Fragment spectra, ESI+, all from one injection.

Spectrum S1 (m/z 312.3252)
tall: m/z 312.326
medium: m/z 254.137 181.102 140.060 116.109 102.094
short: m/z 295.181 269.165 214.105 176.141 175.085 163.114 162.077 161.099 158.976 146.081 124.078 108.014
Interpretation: No formula scored well. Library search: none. RT = 9.3 min

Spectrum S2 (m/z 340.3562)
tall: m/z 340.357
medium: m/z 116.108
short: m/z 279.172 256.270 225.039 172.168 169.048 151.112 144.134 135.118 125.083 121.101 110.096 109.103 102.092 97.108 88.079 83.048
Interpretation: Fragments with one fitting formula: 121.101 C9H13+, 116.108 C6H14NO+, 110.096 C7H12N+, 102.092 C5H12NO+. No formula scored well. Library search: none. RT = 10.3 min

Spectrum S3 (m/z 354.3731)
tall: m/z 354.372 [C23H48NO+ (precursor)] 284.294 [C18H38NO+ (loss of C5H10)]
short: m/z 286.306 285.300 284.100 232.124 230.145 200.101 199.966 173.104 172.173 159.161 136.123 135.118 123.092 121.108 102.094 88.077
Interpretation: Likely formula C23H47NO ([M+H]+, ion C23H48NO+). RT = 10.0 min.
Structure candidates for C23H47NO [M+H]+, most likely first: N-(3-methylbutyl)octadecanamide, CCCCCCCCCCCCCCCCCC(=O)NCCC(C)C, p=0.05 | amylamine-C18:0, CCCCCCCCCCCCCCCCCC(=O)NCCCCC, p=0.05 | not listed, p=0.90

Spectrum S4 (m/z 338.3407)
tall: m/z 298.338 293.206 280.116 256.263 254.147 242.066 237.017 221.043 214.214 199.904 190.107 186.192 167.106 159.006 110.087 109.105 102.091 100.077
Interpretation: Tentative composition C22H44NO+. The call may need more than this one scan. Much of the strong signal is not assigned to this ion. RT = 10.3 min

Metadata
Organism: Rattus norvegicus
Acquired on: maXis
Run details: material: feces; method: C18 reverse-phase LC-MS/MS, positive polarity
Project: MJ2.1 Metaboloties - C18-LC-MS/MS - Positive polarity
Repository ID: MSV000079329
